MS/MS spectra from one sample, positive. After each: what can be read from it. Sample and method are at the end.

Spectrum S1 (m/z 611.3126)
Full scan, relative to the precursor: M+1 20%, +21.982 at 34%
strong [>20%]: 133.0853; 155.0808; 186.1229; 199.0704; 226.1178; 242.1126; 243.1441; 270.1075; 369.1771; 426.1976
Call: Unassigned. RT 7.8 min. Energy setting: 35.

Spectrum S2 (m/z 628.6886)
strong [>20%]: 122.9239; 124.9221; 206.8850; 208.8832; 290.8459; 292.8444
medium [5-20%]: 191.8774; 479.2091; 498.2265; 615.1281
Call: Likely inorganic or metal-containing ion. RT 8.2 min. Energy setting: 35.

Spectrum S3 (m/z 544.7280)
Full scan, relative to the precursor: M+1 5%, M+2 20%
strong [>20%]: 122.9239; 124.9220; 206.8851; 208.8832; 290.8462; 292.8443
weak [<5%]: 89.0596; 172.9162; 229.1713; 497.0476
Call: Likely inorganic or metal-containing ion. RT 8.1 min. Energy setting: 35.

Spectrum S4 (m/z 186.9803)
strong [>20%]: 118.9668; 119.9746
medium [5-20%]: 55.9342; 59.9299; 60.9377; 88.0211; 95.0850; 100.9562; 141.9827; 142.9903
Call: Likely inorganic or metal-containing ion. RT 7.8 min. Energy setting: 35.

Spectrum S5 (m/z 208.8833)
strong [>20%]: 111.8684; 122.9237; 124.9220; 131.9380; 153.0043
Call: Likely inorganic or metal-containing ion. RT 8.1 min. Energy setting: 35.

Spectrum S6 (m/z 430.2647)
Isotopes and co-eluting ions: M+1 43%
strong [>20%]: 86.0959 [C5H12N+]; 143.1172 [C7H15N2O+]
medium [5-20%]: 87.0436 [C4H7O2+]; 171.1118 [C8H15N2O2+]; 180.0900; 234.1720; 260.1591 [C11H22N3O4+ (loss of C8H14N2O2)]; 261.8167
Call: Ion formula probably C19H36N5O6+. RT 7.8 min. Energy setting: 35.

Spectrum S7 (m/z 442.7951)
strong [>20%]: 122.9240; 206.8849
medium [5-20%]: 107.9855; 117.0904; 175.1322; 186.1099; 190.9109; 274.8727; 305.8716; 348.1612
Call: Likely inorganic or metal-containing ion. A better scan would help confirm this. The spectrum may be mixed. RT 8.1 min. Energy setting: 35.

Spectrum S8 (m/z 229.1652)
strong [>20%]: 70.0647 [C4H8N+ (loss of C6H13N3O2)]; 86.0960 [C5H12N+ (loss of C5H9N3O2)]; 114.0543 [C5H8NO2+ (loss of C5H13N3)]; 116.0699 [C5H10NO2+ (loss of C5H11N3)]; 169.1329 [C9H17N2O+ (loss of CH4N2O)]; 170.1167 [C9H16NO2+ (loss of CH5N3)]; 229.1650 [C10H21N4O2+ precursor]
medium [5-20%]: 65.9106; 141.0631; 142.0970 [C6H12N3O+ (loss of C4H9NO)]
Call: Ion C10H21N4O2+, likely [M+H]+ of C10H20N4O2; structure open. The spectrum may be mixed. RT 8.1 min. Energy setting: 35.

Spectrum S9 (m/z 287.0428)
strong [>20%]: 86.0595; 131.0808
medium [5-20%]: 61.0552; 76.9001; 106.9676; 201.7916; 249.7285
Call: Unassigned. RT 8.0 min. Energy setting: 35.

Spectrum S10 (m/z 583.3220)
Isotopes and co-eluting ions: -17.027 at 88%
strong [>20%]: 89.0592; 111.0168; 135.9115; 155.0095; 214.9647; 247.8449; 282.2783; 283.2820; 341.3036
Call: Ion formula probably C27H52O11P+. A better scan would help confirm this. Some main peaks are unassigned, so the spectrum may be mixed. RT 8.0 min. Energy setting: 35.

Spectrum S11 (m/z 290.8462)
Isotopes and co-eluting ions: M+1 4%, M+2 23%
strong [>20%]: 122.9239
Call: Likely inorganic or metal-containing ion. RT 8.1 min. Energy setting: 35.

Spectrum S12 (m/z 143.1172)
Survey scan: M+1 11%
strong [>20%]: 86.0959 [C5H12N+ (loss of C2H3NO)]
medium [5-20%]: 79.9071; 81.7443; 84.7960; 87.5886; 100.4061; 100.9567; 102.8044
Call: Ion formula C7H15N2O+; adduct and structure open. Possibly formed in the source. RT 7.9 min. Energy setting: 35.

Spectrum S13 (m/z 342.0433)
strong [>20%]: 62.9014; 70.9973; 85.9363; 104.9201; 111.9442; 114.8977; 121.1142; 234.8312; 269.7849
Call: Likely inorganic or metal-containing ion. RT 8.0 min. Energy setting: 35.

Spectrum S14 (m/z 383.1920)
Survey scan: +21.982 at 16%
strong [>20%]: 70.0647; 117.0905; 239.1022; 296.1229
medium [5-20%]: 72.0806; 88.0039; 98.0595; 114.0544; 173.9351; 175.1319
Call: No annotation. RT 7.8 min. Energy setting: 35.

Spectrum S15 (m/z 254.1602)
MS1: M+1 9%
strong [>20%]: 195.1119 [C10H15N2O2+ (loss of CH5N3)]; 254.1600 [C11H20N5O2+ precursor]
medium [5-20%]: 70.0647 [C4H8N+ (loss of C7H12N4O2)]; 98.0595 [C5H8NO+ (loss of C6H12N4O)]; 125.0703 [C6H9N2O+ (loss of C5H11N3O)]; 167.1171 [C9H15N2O+ (loss of C2H5N3O)]; 194.1277 [C10H16N3O+ (loss of CH4N2O)]
Call: [M+H]+ of C11H19N5O2; a weak lead is Verpacamide A, NC(N)=NCCCC1NC(=O)C2CCCN2C1=O or something close to it. Class: Carboxylic acids and derivatives. RT 8.1 min. Energy setting: 35.
Structure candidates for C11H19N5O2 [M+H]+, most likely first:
Verpacamide A, NC(N)=NCCCC1NC(=O)C2CCCN2C1=O, p=0.59
not listed, p=0.41

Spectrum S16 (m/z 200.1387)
strong [>20%]: 57.0695 [C4H9+ (loss of C5H9N3O2)]; 70.0647 [C4H8N+ (loss of C5H10N2O2)]; 127.0858 [C6H11N2O+ (loss of C3H7NO)]; 143.1171 [C7H15N2O+ (loss of C2H3NO)]
medium [5-20%]: 52.9523; 55.0133; 74.0962 [C4H12N+ (loss of C5H6N2O2)]; 75.0994; 129.1019 [C6H13N2O+ (loss of C3H5NO)]; 171.1120 [C8H15N2O2+ (loss of CH3N)]
Call: Ion C9H18N3O2+, likely [M+H]+ of C9H17N3O2; structure open. The spectrum may be mixed. RT 8.0 min. Energy setting: 35.
Structure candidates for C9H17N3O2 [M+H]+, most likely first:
1-(2-aminoacetyl)-N,N-dimethylpyrrolidine-2-carboxamide, CN(C)C(=O)C1CCCN1C(=O)CN, p=0.08
1-(2-aminoacetyl)-N-ethylpyrrolidine-2-carboxamide, CCNC(=O)C1CCCN1C(=O)CN (in silico), p=0.08
not listed, p=0.84

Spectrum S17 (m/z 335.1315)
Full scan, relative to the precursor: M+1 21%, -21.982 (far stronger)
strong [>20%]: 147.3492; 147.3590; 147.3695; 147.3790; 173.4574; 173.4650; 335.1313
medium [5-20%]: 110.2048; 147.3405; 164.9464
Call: Ion formula probably C13H20N4NaO5+. A better scan would help confirm this. Some main peaks are unassigned, so the spectrum may be mixed. RT 7.9 min. Energy setting: 35.

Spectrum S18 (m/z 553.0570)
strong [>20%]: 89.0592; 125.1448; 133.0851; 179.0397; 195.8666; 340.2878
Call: No annotation. The spectrum may be mixed. RT 8.0 min. Energy setting: 35.

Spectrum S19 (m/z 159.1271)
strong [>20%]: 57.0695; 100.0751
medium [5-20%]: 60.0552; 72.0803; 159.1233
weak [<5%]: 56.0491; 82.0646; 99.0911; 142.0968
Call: Unassigned. The spectrum may be mixed. RT 8.0 min. Energy setting: 35.

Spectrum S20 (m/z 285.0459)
strong [>20%]: 70.0647 [C4H8N+]; 79.9214; 86.0956; 127.0859 [C6H11N2O+ (loss of C4H2N2OS2)]; 143.1167; 143.1358; 155.0805 [C7H11N2O2+ (loss of C3H2N2S2)]; 191.2403; 205.8642; 224.2127
Call: Likely Sulfaethidole, CCc1nnc(NS(=O)(=O)c2ccc(N)cc2)s1 or a close isomer (C10H12N4O2S2, [M+H]+). A better scan would help confirm this. RT 8.0 min. Energy setting: 35.
Structure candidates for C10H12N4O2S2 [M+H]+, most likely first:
Sulfaethidole, CCc1nnc(NS(=O)(=O)c2ccc(N)cc2)s1, p=0.35
not listed, p=0.65

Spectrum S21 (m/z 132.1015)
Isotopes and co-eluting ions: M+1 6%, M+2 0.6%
strong [>20%]: 86.0959 [C5H12N+ (loss of CH2O2)]
Call: Ion C6H14NO2+, likely [M+H]+ of C6H13NO2; structure open. Class: Carboxylic acids and derivatives. A better scan would help confirm this. RT 8.1 min. Energy setting: 35.
Structure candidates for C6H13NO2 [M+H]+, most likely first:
Leucine, CC(C)CC(N)C(=O)O, p=0.27
Isoleucine, CCC(C)C(N)C(=O)O, p=0.06
1-[ethyl(methyl)amino]ethyl formate, CCN(C)C(C)OC=O, p=0.04
not listed, p=0.63

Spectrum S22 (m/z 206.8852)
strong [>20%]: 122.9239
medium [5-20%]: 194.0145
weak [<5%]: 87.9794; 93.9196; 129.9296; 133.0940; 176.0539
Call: Likely inorganic or metal-containing ion. RT 8.1 min. Energy setting: 35.

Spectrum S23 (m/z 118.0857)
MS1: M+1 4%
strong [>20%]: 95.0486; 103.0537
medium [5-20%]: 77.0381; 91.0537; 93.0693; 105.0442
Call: Ion formula C5H12NO2+; adduct and structure open. Some main peaks are unassigned, so the spectrum may be mixed. RT 8.1 min. Energy setting: 35.

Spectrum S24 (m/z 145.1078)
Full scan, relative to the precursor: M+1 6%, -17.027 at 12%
strong [>20%]: 86.0596 [C4H8NO+ (*CCCC(N)=O)]
medium [5-20%]: 60.0553; 128.0813 [C5H10N3O+ (loss of NH3)]; 145.1078 [C5H13N4O+ precursor]
Call: [M+H]+ of C5H12N4O, probably 4-guanidinobutanamide, NC(=O)CCCN=C(N)N. RT 8.1 min. Energy setting: 35.
Structure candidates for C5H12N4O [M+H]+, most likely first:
4-guanidinobutanamide, NC(=O)CCCN=C(N)N, p=0.82
not listed, p=0.18

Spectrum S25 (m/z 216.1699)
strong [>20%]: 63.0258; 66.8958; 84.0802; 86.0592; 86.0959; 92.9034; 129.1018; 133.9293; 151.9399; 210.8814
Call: Ion formula probably C10H22N3O2+. Some main peaks are unassigned, so the spectrum may be mixed. RT 7.9 min. Energy setting: 35.

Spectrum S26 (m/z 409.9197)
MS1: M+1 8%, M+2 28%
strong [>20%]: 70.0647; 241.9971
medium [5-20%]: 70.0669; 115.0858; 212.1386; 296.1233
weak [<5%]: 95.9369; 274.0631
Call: Unassigned. RT 8.1 min. Energy setting: 35.

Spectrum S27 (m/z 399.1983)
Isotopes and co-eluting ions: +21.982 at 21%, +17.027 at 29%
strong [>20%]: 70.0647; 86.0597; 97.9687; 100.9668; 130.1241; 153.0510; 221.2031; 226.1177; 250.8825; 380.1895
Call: Unassigned. RT 8.0 min. Energy setting: 35.

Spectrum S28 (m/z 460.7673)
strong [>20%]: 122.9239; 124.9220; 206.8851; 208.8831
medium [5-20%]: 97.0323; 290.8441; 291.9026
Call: Likely inorganic or metal-containing ion. RT 8.1 min. Energy setting: 35.

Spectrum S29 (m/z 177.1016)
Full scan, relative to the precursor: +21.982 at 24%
strong [>20%]: 120.0801 [C8H10N+ (loss of C2H3NO)]; 173.4572
medium [5-20%]: 76.6882; 103.0536 [C8H7+ (loss of C2H6N2O)]; 147.3464; 147.3552; 147.3655; 147.3750; 147.3847; 173.4650
Call: Ion formula C10H13N2O+; adduct and structure open. RT 7.8 min. Energy setting: 35.
Structure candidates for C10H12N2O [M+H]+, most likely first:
1-methyl-3-[(E)-2-phenylethenyl]urea, CNC(=O)NC=Cc1ccccc1, p=0.12
not listed, p=0.88

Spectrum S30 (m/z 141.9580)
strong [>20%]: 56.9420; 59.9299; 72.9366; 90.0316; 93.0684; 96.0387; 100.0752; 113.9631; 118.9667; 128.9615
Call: Likely inorganic or metal-containing ion. The spectrum may be mixed. RT 8.0 min. Energy setting: 35.

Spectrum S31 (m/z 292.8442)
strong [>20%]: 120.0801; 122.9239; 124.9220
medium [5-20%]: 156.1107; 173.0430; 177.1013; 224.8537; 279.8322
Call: Likely inorganic or metal-containing ion. RT 8.1 min. Energy setting: 35.

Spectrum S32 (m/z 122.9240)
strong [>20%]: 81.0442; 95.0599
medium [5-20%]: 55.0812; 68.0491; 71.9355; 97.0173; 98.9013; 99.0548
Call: Not annotated. RT 8.1 min. Energy setting: 35.

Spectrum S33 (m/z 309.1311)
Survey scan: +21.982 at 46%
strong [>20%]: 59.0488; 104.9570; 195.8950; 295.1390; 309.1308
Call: Ion formula probably C12H22KN4O3+. This ion alone may not settle the call. RT 8.1 min. Energy setting: 35.

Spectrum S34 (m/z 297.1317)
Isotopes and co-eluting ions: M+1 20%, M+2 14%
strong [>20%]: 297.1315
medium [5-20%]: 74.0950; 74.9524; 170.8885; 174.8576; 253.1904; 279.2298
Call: Ion formula probably C11H22KN4O3+. This ion alone may not settle the call. RT 8.1 min. Energy setting: 35.

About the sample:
Sample origin: Homo sapiens
Acquired on: Obitrap ID-X Tribrid
Sample metadata: material: tibial bone; method: HILIC, positive ESI, metabolomics; clinical group: deceased body donor; decomposition stage: Fresh; time: 2-10 days (fresh, pre-placement)
Dataset: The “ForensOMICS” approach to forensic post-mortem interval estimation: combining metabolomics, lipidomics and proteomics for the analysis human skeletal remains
